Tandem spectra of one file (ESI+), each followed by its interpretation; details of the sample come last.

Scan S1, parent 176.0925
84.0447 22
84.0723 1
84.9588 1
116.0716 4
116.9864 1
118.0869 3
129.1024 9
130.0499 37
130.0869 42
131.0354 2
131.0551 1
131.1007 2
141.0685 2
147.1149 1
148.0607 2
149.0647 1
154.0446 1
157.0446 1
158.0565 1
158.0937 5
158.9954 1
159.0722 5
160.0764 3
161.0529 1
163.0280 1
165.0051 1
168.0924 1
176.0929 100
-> [M+H]+ of C7H13NO4; best candidate, uncertain: Poly(gamma-ethyl L-glutamate), CCOC(=O)CCC(N)C(=O)O. Class: Carboxylic acids and derivatives. Confidence 0.67. Retention time: 37 s.
Chance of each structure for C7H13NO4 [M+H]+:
- Poly(gamma-ethyl L-glutamate), CCOC(=O)CCC(N)C(=O)O, p=67%
- none of these, p=33%
Annotated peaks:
- 176.0929 = C7H14NO4+ (precursor)
- 148.0607 = C5H10NO4+ (loss of C2H4)
- 131.0354 = C5H7O4+ (loss of C2H7N)
- 130.0869 = C6H12NO2+ (loss of CH2O2)
- 130.0499 = C5H8NO3+ (loss of C2H6O)
- 118.0869 = C5H12NO2+ (loss of C2H2O2)
- 116.0716 = C5H10NO2+ (loss of C2H4O2)
- 84.0447 = C4H6NO+ (loss of C3H8O3)

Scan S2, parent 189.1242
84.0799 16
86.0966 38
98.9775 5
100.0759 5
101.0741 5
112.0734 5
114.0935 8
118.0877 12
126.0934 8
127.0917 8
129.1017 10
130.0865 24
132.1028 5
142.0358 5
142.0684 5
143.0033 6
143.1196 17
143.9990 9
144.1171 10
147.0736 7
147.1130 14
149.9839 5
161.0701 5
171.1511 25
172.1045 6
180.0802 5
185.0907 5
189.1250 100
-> Ion C8H17N2O3+, likely [M+H]+ of C8H16N2O3; structure open. Retention time: 30 s.

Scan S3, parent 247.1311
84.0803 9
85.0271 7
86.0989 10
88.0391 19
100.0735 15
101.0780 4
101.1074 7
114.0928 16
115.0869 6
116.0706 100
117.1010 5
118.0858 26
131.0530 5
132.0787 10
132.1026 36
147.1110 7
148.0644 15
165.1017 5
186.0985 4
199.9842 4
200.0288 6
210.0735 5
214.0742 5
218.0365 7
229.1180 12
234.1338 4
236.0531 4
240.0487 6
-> Tentative composition C10H19N2O5+. A better scan would help confirm this. Confidence 0.86. Retention time: 29 s.
Chance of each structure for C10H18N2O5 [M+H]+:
- 2-amino-5-[[(1S)-1-carboxybutyl]amino]-5-oxopentanoic acid, CCCC(NC(=O)CCC(N)C(=O)O)C(=O)O, p=5%
- gamma-glutamylvaline, CC(C)C(NC(=O)CCC(N)C(=O)O)C(=O)O, p=4%
- H-glu-val-oh, CC(C)C(NC(=O)C(N)CCC(=O)O)C(=O)O, p=3%
- none of these, p=88%
Annotated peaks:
- 229.1180 = C10H17N2O4+ (loss of H2O)
- 165.1017 = C9H13N2O+ (loss of CH6O4)
- 147.1110 = C6H15N2O2+
- 132.1026 = C6H14NO2+
- 118.0858 = C5H12NO2+
- 117.1010 = C5H13N2O+
- 116.0706 = C5H10NO2+
- 115.0869 = C5H11N2O+
- 114.0928 = C6H12NO+
- 101.1074 = C5H13N2+
- 88.0391 = C3H6NO2+
- 85.0271 = C4H5O2+
- 84.0803 = C5H10N+

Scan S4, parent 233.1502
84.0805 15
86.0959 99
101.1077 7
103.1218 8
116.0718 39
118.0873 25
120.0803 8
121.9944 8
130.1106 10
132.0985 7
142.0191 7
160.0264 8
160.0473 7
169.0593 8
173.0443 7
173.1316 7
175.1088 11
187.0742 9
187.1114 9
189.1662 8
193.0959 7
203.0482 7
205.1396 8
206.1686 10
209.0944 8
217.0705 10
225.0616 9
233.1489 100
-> Tentative composition C10H21N2O4+. Confidence 0.60. Retention time: 30 s.
Annotated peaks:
- 233.1489 = C10H21N2O4+ (precursor)
- 175.1088 = C7H15N2O3+ (loss of C3H6O)
- 120.0803 = C8H10N+
- 118.0873 = C5H12NO2+
- 116.0718 = C5H10NO2+
- 103.1218 = C5H15N2+
- 101.1077 = C5H13N2+
- 86.0959 = C5H12N+
- 84.0805 = C5H10N+

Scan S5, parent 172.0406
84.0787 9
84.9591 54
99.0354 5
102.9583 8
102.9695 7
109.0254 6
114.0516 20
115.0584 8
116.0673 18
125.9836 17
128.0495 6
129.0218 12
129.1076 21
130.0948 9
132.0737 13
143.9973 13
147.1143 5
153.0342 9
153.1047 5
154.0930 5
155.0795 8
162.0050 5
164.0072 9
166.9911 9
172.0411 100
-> Composition C5H11NNaO2S+; not identified further. Another ion of the same compound would help confirm this. Retention time: 27 s.

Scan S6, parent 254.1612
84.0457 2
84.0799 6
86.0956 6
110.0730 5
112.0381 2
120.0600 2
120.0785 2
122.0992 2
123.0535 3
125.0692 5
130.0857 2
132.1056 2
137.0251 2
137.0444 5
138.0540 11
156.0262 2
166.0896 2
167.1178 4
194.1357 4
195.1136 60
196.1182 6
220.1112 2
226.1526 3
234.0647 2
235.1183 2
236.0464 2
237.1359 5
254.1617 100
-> Tentative composition C11H20N5O2+. Confidence 0.58. Retention time: 25 s.
Chance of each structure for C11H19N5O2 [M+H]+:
- Verpacamide A, NC(N)=NCCCC1NC(=O)C2CCCN2C1=O, p=38%
- none of these, p=62%
Annotated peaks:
- 254.1617 = C11H20N5O2+ (precursor)
- 237.1359 = C11H17N4O2+ (loss of NH3)
- 195.1136 = C10H15N2O2+ (loss of CH5N3)
- 167.1178 = C9H15N2O+ (loss of C2H5N3O)
- 138.0540 = C7H8NO2+
- 137.0444 = C5H5N4O+
- 86.0956 = C5H12N+
- 84.0799 = C5H10N+

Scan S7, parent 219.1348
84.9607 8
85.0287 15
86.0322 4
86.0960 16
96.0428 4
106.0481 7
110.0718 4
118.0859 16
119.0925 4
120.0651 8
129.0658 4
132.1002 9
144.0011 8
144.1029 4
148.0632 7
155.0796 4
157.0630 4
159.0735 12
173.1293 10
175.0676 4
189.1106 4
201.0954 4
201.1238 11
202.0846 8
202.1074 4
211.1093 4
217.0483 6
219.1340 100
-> Tentative composition C9H19N2O4+. Confidence 0.82. Retention time: 30 s.
Chance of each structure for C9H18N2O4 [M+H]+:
- Serylleucine, CC(C)CC(NC(=O)C(N)CO)C(=O)O, p=14%
- 2-(2-aminohexanoylamino)-3-hydroxypropanoic acid, CCCCC(N)C(=O)NC(CO)C(=O)O, p=3%
- none of these, p=83%
Annotated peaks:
- 219.1340 = C9H19N2O4+ (precursor)
- 202.1074 = C9H16NO4+ (loss of NH3)
- 201.1238 = C9H17N2O3+ (loss of H2O)
- 173.1293 = C8H17N2O2+ (loss of CH2O2)
- 155.0796 = C7H11N2O2+ (loss of C2H8O2)
- 144.1029 = C7H14NO2+ (loss of C2H5NO2)
- 132.1002 = C6H14NO2+ (loss of C3H5NO2)
- 129.0658 = C5H9N2O2+ (loss of C4H10O2)
- 120.0651 = C4H10NO3+ (loss of C5H9NO)
- 118.0859 = C5H12NO2+
- 106.0481 = C3H8NO3+
- 96.0428 = C5H6NO+
- 86.0960 = C5H12N+
- 85.0287 = C4H5O2+

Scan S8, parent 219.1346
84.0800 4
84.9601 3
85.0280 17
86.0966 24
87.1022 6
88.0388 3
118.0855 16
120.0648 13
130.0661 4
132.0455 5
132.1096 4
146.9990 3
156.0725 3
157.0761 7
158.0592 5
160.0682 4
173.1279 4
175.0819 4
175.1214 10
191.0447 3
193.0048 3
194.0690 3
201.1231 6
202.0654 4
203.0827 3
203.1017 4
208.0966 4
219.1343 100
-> Tentative composition C9H19N2O4+. Confidence 0.60. Retention time: 31 s.
Annotated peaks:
- 219.1343 = C9H19N2O4+ (precursor)
- 203.1017 = C8H15N2O4+ (loss of CH4)
- 201.1231 = C9H17N2O3+ (loss of H2O)
- 173.1279 = C8H17N2O2+ (loss of CH2O2)
- 130.0661 = C9H8N+ (loss of H11NO4)
- 120.0648 = C4H10NO3+ (loss of C5H9NO)
- 118.0855 = C5H12NO2+
- 88.0388 = C3H6NO2+
- 86.0966 = C5H12N+
- 85.0280 = C4H5O2+
- 84.0800 = C5H10N+

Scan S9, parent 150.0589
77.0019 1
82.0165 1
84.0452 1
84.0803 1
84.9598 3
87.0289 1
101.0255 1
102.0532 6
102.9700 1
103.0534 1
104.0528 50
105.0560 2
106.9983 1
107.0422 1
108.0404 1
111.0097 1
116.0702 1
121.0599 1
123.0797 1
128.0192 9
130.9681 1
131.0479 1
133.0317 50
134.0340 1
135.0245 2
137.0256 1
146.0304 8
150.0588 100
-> [M+H]+ of C5H11NO2S, probably Methionine, CSCCC(N)C(=O)O. Confidence 0.89. Retention time: 32 s.
Chance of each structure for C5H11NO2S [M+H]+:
- Methionine, CSCCC(N)C(=O)O, p=89%
- none of these, p=11%
Annotated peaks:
- 150.0588 = C5H12NO2S+ (precursor)
- 133.0317 = C5H9O2S+ (loss of NH3)
- 104.0528 = C4H10NS+ (loss of CH2O2)
- 102.0532 = C4H8NO2+ (loss of CH4S)

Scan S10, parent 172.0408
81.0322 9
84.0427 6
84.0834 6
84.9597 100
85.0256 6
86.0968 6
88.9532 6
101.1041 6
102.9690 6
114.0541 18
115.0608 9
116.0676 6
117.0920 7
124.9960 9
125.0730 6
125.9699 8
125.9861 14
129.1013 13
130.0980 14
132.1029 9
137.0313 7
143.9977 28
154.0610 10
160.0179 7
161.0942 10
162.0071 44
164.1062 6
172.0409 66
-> Composition C5H11NNaO2S+; not identified further. Another ion of the same compound would help confirm this. Retention time: 30 s.

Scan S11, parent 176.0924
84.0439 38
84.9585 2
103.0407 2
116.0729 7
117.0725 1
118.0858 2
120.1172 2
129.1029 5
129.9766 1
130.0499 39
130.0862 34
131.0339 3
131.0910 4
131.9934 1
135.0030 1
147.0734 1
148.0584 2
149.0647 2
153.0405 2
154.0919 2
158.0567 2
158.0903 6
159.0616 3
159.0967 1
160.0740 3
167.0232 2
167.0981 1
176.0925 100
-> [M+H]+ of C7H13NO4; best candidate, uncertain: Poly(gamma-ethyl L-glutamate), CCOC(=O)CCC(N)C(=O)O. Confidence 0.65. Retention time: 36 s.
Chance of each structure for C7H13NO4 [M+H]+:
- Poly(gamma-ethyl L-glutamate), CCOC(=O)CCC(N)C(=O)O, p=65%
- none of these, p=35%
Annotated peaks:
- 176.0925 = C7H14NO4+ (precursor)
- 131.0339 = C5H7O4+ (loss of C2H7N)
- 130.0862 = C6H12NO2+ (loss of CH2O2)
- 130.0499 = C5H8NO3+ (loss of C2H6O)
- 118.0858 = C5H12NO2+ (loss of C2H2O2)
- 84.0439 = C4H6NO+ (loss of C3H8O3)

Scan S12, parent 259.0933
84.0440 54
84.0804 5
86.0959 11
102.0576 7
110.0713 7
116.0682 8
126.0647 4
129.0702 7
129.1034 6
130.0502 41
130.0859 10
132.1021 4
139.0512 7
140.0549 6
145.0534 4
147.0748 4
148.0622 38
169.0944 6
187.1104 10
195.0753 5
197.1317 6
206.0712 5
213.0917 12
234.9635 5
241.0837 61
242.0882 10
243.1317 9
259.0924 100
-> Composition C10H15N2O6+; not identified further. A better scan would help confirm this. Confidence 0.96. Retention time: 33 s.
Annotated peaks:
- 259.0924 = C10H15N2O6+ (precursor)
- 241.0837 = C10H13N2O5+ (loss of H2O)
- 195.0753 = C9H11N2O3+ (loss of CH2O2 + H2O)
- 147.0748 = C5H11N2O3+
- 140.0549 = C3H10NO5+
- 139.0512 = C6H7N2O2+
- 130.0859 = C6H12NO2+
- 130.0502 = C5H8NO3+
- 129.1034 = C6H13N2O+
- 86.0959 = C5H12N+
- 84.0804 = C5H10N+
- 84.0440 = C4H6NO+

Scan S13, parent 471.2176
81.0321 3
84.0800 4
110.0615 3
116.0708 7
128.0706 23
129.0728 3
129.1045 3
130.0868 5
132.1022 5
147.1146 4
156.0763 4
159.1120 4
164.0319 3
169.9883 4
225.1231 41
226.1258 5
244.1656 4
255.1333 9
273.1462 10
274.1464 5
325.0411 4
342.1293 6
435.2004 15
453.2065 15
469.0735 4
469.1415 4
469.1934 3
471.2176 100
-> Tentative composition C18H35N2O12+. Confidence 0.84. Retention time: 27 s.
Annotated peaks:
- 471.2176 = C18H35N2O12+ (precursor)
- 453.2065 = C18H33N2O11+ (loss of H2O)
- 435.2004 = C18H31N2O10+ (loss of 2 H2O)
- 274.1464 = C16H20NO3+
- 255.1333 = C12H19N2O4+
- 225.1231 = C11H17N2O3+
- 159.1120 = C7H15N2O2+
- 132.1022 = C6H14NO2+
- 130.0868 = C6H12NO2+
- 128.0706 = C6H10NO2+
- 116.0708 = C5H10NO2+
- 110.0615 = C6H8NO+
- 84.0800 = C5H10N+
- 81.0321 = C5H5O+

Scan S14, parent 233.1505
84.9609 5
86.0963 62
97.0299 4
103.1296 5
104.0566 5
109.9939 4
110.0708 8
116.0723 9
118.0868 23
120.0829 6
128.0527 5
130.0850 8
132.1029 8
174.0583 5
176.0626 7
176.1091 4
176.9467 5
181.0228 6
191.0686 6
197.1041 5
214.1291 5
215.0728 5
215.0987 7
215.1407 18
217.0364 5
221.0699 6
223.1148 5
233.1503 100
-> Tentative composition C10H21N2O4+. Confidence 0.58. Retention time: 31 s.
Annotated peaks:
- 233.1503 = C10H21N2O4+ (precursor)
- 215.1407 = C10H19N2O3+ (loss of H2O)
- 132.1029 = C6H14NO2+
- 130.0850 = C6H12NO2+
- 118.0868 = C5H12NO2+
- 116.0723 = C5H10NO2+
- 97.0299 = C5H5O2+
- 86.0963 = C5H12N+

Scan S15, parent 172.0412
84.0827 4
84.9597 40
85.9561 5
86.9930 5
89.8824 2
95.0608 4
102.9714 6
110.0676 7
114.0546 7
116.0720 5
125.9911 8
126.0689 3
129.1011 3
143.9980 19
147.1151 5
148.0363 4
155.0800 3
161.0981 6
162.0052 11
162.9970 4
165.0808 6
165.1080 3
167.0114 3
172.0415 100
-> Composition C5H11NNaO2S+; not identified further. Another ion of the same compound would help confirm this. Retention time: 26 s.

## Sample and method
Sample origin: Mus musculus
Mass spectrometer: maXis
Study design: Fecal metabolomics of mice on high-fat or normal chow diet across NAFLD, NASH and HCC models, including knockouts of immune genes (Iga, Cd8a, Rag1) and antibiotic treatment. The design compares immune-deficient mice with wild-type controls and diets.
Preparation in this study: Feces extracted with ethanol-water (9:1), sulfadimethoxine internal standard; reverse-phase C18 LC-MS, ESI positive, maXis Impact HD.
Time: 11 months
Genotype: Cd8a knockout
Treatment: high-fat diet
Extract: ethanol-water (9:1)
Method: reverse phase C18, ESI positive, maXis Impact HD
Material: feces
Strain: C57Bl/6
Health: NASH, obesity, HCC,CD8KO, ABX
Antibiotics: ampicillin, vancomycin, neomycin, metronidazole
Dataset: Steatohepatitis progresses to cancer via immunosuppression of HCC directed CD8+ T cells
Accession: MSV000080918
